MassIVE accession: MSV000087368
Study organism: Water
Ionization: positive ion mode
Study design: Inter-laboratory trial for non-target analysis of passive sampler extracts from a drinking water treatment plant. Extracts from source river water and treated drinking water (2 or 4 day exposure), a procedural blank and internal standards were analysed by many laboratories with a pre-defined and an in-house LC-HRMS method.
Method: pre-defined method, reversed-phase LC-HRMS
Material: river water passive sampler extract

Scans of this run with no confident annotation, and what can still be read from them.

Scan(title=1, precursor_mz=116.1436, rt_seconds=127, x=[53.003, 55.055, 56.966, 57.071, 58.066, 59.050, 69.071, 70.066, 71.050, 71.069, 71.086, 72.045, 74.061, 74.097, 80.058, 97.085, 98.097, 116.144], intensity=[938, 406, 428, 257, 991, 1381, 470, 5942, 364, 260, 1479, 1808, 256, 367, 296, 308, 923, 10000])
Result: Best ion formula, uncertain: C7H18N+. The call may need more than this one scan.

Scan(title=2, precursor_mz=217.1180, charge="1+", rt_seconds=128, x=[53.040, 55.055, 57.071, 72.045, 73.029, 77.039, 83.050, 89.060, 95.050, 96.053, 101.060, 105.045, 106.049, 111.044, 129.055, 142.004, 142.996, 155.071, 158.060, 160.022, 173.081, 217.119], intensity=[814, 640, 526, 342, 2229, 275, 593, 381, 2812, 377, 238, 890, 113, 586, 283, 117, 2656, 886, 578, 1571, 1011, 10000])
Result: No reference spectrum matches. No confident formula. Small ions: 155.071 C8H11O3+, 129.055 C6H9O3+, 111.044 C6H7O2+, 101.060 C5H9O2+, 95.050 C6H7O+, 89.060 C4H9O2+, 83.050 C5H7O+.

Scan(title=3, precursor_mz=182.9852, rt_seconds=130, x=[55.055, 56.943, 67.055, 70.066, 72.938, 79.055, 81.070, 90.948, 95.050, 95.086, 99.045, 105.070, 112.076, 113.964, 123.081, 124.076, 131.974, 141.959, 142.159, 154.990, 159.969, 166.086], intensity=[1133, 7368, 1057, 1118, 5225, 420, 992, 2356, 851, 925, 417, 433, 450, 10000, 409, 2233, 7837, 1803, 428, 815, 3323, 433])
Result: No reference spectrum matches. No confident formula.

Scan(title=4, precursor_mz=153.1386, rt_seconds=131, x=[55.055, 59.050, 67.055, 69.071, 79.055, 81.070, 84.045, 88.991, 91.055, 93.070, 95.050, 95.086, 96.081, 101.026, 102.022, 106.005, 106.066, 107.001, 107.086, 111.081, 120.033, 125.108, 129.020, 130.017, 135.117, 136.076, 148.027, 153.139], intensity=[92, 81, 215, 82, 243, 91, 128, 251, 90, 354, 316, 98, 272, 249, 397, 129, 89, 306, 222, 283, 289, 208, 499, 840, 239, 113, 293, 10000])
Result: Best ion formula, uncertain: C9H17N2+.

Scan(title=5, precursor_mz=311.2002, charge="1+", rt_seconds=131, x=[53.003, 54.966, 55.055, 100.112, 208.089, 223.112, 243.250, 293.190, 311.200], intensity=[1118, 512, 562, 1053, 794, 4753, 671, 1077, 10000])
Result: Tentatively Cannabinol, CCCCCc1cc(O)c2c(c1)OC(C)(C)c1ccc(C)cc1-2 or a related isomer (C21H26O2, [M+H]+).
Assigned peaks: 53.003: C3HO+; 55.055: C4H7+; 208.089: C15H12O+•; 223.112: C16H15O+; 293.190: C21H25O+; 311.200: C21H27O2+ precursor
Candidates for C21H26O2 [M+H]+, with the chance of each: Cannabinol, CCCCCc1cc(O)c2c(c1)OC(C)(C)c1ccc(C)cc1-2: 0.24; COc1ccc2cc3c(cc2c1C(C)=O)C(C)(C)CCC3(C)C: 0.03; Cannabinodiol, C=C(C)c1ccc(C)cc1-c1c(O)cc(CCCCC)cc1O: 0.03; none of these: 0.70

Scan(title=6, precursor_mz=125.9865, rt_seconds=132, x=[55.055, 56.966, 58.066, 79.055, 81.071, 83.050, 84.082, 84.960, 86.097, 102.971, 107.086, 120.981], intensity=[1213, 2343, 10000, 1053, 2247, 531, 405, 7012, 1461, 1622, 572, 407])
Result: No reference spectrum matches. No confident formula.

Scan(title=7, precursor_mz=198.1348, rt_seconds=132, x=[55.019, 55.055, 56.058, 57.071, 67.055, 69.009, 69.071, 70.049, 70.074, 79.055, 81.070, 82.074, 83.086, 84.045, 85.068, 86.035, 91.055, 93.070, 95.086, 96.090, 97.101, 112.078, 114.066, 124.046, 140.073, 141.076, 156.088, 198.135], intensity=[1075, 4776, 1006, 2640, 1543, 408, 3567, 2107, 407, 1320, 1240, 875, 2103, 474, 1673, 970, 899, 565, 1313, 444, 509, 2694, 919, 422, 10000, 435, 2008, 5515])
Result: Best ion formula, uncertain: C8H16N5O+. The call may need more than this one scan.
Assigned peaks: 55.019: C3H3O+; 55.055: C4H7+; 57.071: C4H9+; 67.055: C5H7+; 69.009: C2HN2O+; 69.071: C5H9+; 84.045: C4H6NO+; 114.066: C4H8N3O+; 156.088: C5H10N5O+; 198.135: C8H16N5O+ precursor
Candidates for C8H15N5O [M+H]+, with the chance of each: Atrazine-2-hydroxy, CCNc1nc(O)nc(NC(C)C)n1: 0.50; none of these: 0.50

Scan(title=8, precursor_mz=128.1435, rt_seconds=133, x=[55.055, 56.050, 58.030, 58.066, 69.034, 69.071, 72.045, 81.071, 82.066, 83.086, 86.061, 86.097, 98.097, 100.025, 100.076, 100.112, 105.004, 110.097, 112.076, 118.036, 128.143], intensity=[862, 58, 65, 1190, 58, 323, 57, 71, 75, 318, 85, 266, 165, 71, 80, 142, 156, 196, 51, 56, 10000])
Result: Best ion formula, uncertain: C8H18N+. The call may need more than this one scan.
Assigned peaks: 55.055: C4H7+; 56.050: C3H6N+; 58.066: C3H8N+; 69.071: C5H9+; 83.086: C6H11+; 86.097: C5H12N+; 98.097: C6H12N+; 100.112: C6H14N+; 128.143: C8H18N+ precursor
Candidates for C8H17N [M+H]+, with the chance of each: N-ethylhex-2-en-1-amine, CCCC=CCNCC: 0.15; N-Ethyl-hexahydro-1H-azepine, CCN1CCCCCC1: 0.04; none of these: 0.81

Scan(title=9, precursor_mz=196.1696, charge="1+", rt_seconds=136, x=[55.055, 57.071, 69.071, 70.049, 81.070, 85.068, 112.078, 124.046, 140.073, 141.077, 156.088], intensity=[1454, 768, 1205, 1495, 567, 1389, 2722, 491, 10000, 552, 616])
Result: Composition C12H22NO+; not identified further. This scan alone may not settle the call. Some main peaks are unassigned, so the spectrum may be mixed.

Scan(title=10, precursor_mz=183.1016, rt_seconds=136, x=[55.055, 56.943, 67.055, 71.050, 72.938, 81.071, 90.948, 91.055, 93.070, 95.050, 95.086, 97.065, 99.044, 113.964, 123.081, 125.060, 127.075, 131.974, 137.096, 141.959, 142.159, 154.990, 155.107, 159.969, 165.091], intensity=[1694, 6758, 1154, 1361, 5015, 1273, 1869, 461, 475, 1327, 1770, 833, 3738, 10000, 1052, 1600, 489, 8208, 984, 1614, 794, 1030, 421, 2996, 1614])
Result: Best ion formula, uncertain: C10H15O3+. Some main peaks are unassigned, so the spectrum may be mixed.

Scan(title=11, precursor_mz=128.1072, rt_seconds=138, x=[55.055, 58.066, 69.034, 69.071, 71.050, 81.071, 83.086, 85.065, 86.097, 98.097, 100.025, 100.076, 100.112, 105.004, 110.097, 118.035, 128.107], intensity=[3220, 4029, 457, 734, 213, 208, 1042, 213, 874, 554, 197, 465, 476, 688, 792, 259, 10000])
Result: Likely formula C7H13NO ([M+H]+, ion C7H14NO+).
Assigned peaks: 55.055: C4H7+; 58.066: C3H8N+; 69.034: C4H5O+; 69.071: C5H9+; 71.050: C4H7O+; 81.071: C6H9+; 83.086: C6H11+; 85.065: C5H9O+; 86.097: C5H12N+; 98.097: C6H12N+; 100.076: C5H10NO+; 100.112: C6H14N+; 110.097: C7H12N+; 128.107: C7H14NO+ precursor

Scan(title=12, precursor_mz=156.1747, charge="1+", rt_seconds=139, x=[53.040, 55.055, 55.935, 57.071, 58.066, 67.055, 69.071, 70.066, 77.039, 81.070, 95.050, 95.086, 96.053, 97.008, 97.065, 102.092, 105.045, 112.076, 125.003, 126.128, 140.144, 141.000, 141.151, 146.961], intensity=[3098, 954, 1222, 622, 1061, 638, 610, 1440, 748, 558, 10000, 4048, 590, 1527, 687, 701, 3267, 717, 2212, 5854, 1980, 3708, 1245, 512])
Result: Best ion formula, uncertain: C10H22N+. Some main peaks are unassigned, so the spectrum may be mixed.

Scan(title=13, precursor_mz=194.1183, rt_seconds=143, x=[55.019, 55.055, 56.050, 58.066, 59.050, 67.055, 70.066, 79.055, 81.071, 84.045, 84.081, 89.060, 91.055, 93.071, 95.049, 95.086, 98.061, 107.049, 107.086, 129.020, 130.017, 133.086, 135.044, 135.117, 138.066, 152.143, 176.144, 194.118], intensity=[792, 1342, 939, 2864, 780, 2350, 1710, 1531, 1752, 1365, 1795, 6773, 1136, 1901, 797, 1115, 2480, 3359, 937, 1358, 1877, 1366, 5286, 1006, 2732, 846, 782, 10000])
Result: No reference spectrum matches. No confident formula. Small ions: 135.117 C10H15+, 107.086 C8H11+, 107.049 C7H7O+, 98.061 C5H8NO+, 95.086 C7H11+, 95.049 C6H7O+, 93.071 C7H9+, 91.055 C7H7+, 89.060 C4H9O2+, 84.081 C5H10N+, 84.045 C4H6NO+, 79.055 C6H7+.

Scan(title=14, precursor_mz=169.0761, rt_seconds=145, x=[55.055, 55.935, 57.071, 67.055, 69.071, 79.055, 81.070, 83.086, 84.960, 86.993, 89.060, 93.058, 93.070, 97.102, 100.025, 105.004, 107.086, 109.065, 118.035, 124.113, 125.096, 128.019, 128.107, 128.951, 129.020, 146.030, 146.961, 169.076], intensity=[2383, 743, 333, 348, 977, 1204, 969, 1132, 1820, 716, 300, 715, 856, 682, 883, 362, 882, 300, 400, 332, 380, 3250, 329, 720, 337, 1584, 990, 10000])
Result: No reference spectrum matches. No confident formula. Small ions: 89.060 C4H9O2+, 79.055 C6H7+.

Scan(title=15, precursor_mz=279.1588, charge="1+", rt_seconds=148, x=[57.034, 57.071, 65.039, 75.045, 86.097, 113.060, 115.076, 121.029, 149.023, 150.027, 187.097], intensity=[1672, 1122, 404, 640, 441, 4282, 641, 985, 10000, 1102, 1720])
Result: [M+H]+ of C16H22O4; probably Dibutyl phthalate, CCCCOC(=O)c1ccccc1C(=O)OCCCC or a near isomer. Class: Benzene and substituted derivatives.
Assigned peaks: 57.034: C3H5O+; 57.071: C4H9+; 65.039: C5H5+; 75.045: C3H7O2+; 113.060: C6H9O2+; 115.076: C6H11O2+; 121.029: C7H5O2+; 149.023: C8H5O3+; 187.097: C9H15O4+
Candidates for C16H22O4 [M+H]+, with the chance of each: Dibutyl phthalate, CCCCOC(=O)c1ccccc1C(=O)OCCCC: 0.48; Diisobutyl phthalate, CC(C)COC(=O)c1ccccc1C(=O)OCC(C)C: 0.11; none of these: 0.41

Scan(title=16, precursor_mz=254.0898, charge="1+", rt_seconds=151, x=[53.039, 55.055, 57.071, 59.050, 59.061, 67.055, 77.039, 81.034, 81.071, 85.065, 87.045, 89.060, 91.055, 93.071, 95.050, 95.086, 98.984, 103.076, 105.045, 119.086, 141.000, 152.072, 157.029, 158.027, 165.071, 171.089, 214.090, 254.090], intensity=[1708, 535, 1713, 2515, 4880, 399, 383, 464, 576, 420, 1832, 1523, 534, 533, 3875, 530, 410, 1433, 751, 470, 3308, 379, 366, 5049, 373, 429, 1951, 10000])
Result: Composition C12H13N3NaO2+; not identified further. Class: Azoles. Another ion of the same compound would help confirm this.
Assigned peaks: 53.039: C4H5+; 55.055: C4H7+; 57.071: C4H9+; 59.050: C3H7O+; 59.061: C2H7N2+; 67.055: C5H7+; 77.039: C6H5+; 81.034: C5H5O+; 81.071: C6H9+; 85.065: C5H9O+; 87.045: C4H7O2+; 91.055: C7H7+; 93.071: C7H9+; 95.050: C6H7O+; 95.086: C7H11+; 105.045: C6H5N2+; 119.086: C9H11+; 171.089: C9H12N2Na+; 254.090: C12H13N3NaO2+ precursor

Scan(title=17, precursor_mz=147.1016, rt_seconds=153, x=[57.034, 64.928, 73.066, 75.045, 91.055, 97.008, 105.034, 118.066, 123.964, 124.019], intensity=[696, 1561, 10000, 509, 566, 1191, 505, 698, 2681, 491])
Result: Likely formula C7H14O3 ([M+H]+, ion C7H15O3+).
Assigned peaks: 57.034: C3H5O+; 73.066: C4H9O+; 75.045: C3H7O2+

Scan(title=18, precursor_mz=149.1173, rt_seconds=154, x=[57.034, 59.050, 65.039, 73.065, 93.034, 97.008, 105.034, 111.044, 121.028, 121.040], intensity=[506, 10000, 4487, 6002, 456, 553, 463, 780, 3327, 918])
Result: Likely formula C7H16O3 ([M+H]+, ion C7H17O3+). Class: Organooxygen compounds.
Assigned peaks: 57.034: C3H5O+; 59.050: C3H7O+; 65.039: C5H5+; 73.065: C4H9O+
Candidates for C7H16O3 [M+H]+, with the chance of each: 1-(1-methoxypropan-2-yloxy)propan-2-ol, COCC(C)OCC(C)O: 0.19; 2-(2-methoxypropoxy)propan-1-ol, COC(C)COC(C)CO: 0.03; none of these: 0.78

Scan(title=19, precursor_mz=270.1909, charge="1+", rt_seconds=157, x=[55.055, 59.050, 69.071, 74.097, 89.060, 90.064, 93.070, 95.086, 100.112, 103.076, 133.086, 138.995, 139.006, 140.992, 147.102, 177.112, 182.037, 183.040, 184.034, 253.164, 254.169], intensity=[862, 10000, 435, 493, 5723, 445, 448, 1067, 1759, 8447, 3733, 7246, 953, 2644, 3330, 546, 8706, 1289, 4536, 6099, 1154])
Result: [M+NH4]+ of C11H24O6, probably 2,5,8,11,14-Pentaoxahexadecan-16-ol, COCCOCCOCCOCCOCCO.
Assigned peaks: 55.055: C4H7+; 59.050: C3H7O+; 69.071: C5H9+; 89.060: C4H9O2+; 93.070: C7H9+; 95.086: C7H11+; 103.076: C5H11O2+ (*CCOCCOC); 133.086: C6H13O3+; 147.102: C7H15O3+ (*CCOCCOCCOC); 177.112: C8H17O4+
Candidates for C11H24O6 [M+NH4]+, with the chance of each: 2,5,8,11,14-Pentaoxahexadecan-16-ol, COCCOCCOCCOCCOCCO: 0.80; none of these: 0.20
